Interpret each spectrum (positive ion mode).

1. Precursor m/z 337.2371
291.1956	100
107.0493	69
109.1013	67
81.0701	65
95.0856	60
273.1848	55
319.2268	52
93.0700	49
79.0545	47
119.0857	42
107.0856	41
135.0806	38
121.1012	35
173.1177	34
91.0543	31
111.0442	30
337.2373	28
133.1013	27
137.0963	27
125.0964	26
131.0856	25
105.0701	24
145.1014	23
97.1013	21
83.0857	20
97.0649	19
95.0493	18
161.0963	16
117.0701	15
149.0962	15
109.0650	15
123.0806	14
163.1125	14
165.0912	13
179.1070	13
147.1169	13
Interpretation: Losses from the precursor: H2O to 319.2268, C2H6O to 291.1956. A weak lead: FA 18:4;O2 ethyl ester, C20H32O4, [M+H]+. Confidence 0.65. RT 12.6 min.

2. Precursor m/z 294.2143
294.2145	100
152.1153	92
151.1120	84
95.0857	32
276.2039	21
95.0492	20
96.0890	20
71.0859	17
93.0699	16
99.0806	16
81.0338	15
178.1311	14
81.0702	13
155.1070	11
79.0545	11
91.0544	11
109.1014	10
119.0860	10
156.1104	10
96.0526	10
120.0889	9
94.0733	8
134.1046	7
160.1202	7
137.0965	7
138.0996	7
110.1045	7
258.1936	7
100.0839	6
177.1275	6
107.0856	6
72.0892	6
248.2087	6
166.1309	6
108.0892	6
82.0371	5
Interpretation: Losses from the precursor: H2O to 276.2039. The ion is C18H29O3+. What was isolated is the M+1 isotope of that ion. Confidence 0.98. RT 12.8 min.

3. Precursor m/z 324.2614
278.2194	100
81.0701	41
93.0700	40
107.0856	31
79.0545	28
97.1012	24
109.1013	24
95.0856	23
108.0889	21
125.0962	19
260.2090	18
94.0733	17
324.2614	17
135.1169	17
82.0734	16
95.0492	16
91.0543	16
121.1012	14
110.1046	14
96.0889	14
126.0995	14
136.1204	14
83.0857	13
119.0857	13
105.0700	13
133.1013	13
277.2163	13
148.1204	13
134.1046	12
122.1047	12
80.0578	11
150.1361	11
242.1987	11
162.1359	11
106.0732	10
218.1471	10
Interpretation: Losses from the precursor: C2H6O to 278.2194. Tentative composition C20H35O3+. What was isolated is the M+1 isotope of that ion. Confidence 0.85. RT 12.8 min.

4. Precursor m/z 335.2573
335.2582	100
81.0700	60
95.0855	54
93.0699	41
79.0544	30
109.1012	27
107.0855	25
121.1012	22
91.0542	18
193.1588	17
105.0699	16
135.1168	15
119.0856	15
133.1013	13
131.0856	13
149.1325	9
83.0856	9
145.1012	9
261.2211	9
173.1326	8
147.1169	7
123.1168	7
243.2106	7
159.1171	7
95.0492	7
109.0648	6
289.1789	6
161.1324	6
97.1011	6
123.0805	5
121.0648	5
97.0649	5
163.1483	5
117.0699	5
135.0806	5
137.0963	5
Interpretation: A weak lead: MG 18:3, C21H36O4, [M+H-H2O]+. Confidence 0.69. RT 12.9 min.

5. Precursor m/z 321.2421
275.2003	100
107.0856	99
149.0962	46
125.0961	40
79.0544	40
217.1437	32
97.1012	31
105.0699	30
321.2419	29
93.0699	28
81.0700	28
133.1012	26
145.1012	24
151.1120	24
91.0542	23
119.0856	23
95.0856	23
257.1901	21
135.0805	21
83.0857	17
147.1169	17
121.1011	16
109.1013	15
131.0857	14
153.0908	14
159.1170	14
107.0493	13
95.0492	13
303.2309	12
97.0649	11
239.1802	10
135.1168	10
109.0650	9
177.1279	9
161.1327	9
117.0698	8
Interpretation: Losses from the precursor: H2O to 303.2309, C2H6O to 275.2003. A weak lead: FA 18:4;O ethyl ester, C20H32O3, [M+H]+. Confidence 0.69. RT 12.9 min.

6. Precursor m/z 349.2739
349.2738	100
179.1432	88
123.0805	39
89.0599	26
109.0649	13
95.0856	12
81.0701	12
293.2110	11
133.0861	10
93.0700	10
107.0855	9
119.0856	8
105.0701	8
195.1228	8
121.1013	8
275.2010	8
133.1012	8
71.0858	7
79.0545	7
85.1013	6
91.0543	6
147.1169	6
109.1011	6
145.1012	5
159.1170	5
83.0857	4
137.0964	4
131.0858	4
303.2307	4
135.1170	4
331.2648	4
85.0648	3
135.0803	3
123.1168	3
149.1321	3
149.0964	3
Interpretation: Losses from the precursor: C4H8 to 293.2110. Tentatively 12,15-Epoxy-13,14-dimethyleicosa-10,12,14-trienoic acid, CCCCCc1oc(C=CCCCCCCCCC(=O)O)c(C)c1C or a related isomer (C22H36O3, [M+H]+). Confidence 0.52. RT 13.0 min.
Structure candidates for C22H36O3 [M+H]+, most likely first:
12,15-Epoxy-13,14-dimethyleicosa-10,12,14-trienoic acid, CCCCCc1oc(C=CCCCCCCCCC(=O)O)c(C)c1C (32%)
not listed (68%)

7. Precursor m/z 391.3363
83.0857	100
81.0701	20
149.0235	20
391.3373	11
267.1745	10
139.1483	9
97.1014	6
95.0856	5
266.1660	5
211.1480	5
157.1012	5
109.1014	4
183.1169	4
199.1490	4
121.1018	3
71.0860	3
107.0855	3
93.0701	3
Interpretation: Tentative composition C29H43+. Confidence 0.78. RT 13.0 min.

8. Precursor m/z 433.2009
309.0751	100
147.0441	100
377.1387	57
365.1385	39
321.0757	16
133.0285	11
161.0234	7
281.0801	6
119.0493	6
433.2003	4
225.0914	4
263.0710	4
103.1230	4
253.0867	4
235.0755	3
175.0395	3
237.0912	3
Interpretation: Losses from the precursor: C4H8 to 377.1387, C5H8 to 365.1385. Tentatively aspulvinone H, CC(C)=CCc1cc(C=C2OC(=O)C(c3ccc(O)c(CC=C(C)C)c3)=C2O)ccc1O or a related isomer (C27H28O5, [M+H]+). Confidence 0.51. RT 13.2 min.
Structure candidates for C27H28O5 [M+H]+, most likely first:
aspulvinone H, CC(C)=CCc1cc(C=C2OC(=O)C(c3ccc(O)c(CC=C(C)C)c3)=C2O)ccc1O (24%)
not listed (76%)

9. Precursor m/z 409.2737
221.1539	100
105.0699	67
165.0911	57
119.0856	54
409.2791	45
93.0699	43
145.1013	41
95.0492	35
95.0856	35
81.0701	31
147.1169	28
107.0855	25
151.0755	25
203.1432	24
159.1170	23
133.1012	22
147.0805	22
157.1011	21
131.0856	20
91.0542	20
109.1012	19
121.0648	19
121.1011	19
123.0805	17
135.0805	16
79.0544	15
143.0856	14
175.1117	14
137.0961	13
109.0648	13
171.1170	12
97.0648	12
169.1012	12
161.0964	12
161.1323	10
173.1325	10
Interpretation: Likely formula C27H36O3 ([M+H]+, ion C27H37O3+). Class: Prenol lipids. Confidence 0.82. RT 13.2 min.
Structure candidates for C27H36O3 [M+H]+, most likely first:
Apo-10'-violaxanthal, CC(C=CC=O)=CC=CC=C(C)C=CC=C(C)C=CC12OC1(C)CC(O)CC2(C)C (23%)
CC(C=CC=O)=CC=CC=C(C)C=CC=C(C)C1C=C2C(C)(C)CC(O)CC2(C)O1 (in silico) (5%)
CC(=O)CCCC(C)(C)C(=O)C=CC(C)=CC=CC(C)=CC=CC=C(C)C=CC=O (3%)
not listed (69%)

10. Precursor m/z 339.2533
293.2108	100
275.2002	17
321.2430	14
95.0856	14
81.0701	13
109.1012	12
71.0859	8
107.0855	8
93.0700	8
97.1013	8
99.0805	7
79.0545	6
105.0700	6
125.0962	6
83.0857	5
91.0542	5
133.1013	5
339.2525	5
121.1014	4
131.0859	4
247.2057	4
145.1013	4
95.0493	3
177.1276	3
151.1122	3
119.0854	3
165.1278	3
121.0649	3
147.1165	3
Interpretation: Losses from the precursor: H2O to 321.2430, C2H6O to 293.2108. A weak lead: FA 18:3;O2 ethyl ester, C20H34O4, [M+H]+. Confidence 0.50. RT 13.2 min.

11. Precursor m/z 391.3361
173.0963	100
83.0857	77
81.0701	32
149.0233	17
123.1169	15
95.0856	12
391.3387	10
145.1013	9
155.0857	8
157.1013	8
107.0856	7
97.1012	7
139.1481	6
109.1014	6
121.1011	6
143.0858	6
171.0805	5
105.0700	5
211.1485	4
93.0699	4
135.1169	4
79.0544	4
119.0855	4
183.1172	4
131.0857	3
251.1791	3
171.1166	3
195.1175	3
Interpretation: Tentative composition C29H43+. Confidence 0.78. RT 13.3 min.

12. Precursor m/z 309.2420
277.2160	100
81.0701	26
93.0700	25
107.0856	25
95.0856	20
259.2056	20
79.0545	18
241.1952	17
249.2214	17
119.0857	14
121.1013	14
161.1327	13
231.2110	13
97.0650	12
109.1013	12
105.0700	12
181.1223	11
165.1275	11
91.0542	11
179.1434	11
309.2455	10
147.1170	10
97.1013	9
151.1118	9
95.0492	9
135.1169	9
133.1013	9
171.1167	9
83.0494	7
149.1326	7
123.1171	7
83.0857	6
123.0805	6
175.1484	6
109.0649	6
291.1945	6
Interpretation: Losses from the precursor: CH4O to 277.2160, C2H4O2 to 249.2214. Probably FA 18:3;O methyl ester, C19H32O3, as [M+H]+. Confidence 0.73. RT 13.3 min.

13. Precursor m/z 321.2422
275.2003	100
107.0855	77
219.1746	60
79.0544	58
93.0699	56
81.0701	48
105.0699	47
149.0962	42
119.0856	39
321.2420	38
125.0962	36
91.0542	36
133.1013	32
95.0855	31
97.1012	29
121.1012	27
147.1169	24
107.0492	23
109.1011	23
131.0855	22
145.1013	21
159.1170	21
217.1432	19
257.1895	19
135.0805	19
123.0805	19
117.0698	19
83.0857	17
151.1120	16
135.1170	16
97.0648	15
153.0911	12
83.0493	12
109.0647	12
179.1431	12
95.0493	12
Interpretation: Losses from the precursor: C2H6O to 275.2003. A weak lead: FA 18:4;O ethyl ester, C20H32O3, [M+H]+. Confidence 0.69. RT 13.4 min.

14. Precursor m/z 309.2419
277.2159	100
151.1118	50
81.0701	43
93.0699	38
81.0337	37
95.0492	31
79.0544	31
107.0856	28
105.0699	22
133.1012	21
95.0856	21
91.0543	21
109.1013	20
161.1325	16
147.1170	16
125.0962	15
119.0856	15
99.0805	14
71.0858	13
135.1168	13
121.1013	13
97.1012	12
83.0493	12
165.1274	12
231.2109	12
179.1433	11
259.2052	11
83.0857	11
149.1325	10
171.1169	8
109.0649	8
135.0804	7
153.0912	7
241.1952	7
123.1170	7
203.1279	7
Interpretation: Losses from the precursor: CH4O to 277.2159. Probably FA 18:3;O methyl ester, C19H32O3, as [M+H]+. Confidence 0.75. RT 13.5 min.

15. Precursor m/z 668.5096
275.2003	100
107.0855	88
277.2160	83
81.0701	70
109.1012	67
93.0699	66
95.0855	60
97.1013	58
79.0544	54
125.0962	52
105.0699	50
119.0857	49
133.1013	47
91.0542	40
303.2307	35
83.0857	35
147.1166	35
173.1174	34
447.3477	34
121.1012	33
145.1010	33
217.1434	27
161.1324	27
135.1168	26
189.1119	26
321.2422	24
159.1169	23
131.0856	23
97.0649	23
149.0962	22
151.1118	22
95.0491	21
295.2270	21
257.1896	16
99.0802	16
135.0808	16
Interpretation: By mass alone: 109.1012 C8H13+, 107.0855 C8H11+, 81.0701 C6H9+. Tentative formulas, best first: C38H70NO8+ (100% of fragment height). Top candidate: [M+H]+ of C38H69NO8. RT 13.5 min.

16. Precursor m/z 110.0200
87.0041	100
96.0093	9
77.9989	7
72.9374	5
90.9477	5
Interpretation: Probably not a sample metabolite as such: magnesium adduct ion, MgC2H4N3O+. Confidence 0.92. RT 13.6 min.

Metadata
Species: Solanum lycopersicum
MS platform: Q Exactive
Preparation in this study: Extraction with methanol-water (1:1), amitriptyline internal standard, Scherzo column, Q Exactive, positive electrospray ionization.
Material: Seedling
Method: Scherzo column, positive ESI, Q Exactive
Time: 24h
Extract: methanol-water (1:1)
Study: Tomato Endophyte Positive Mode
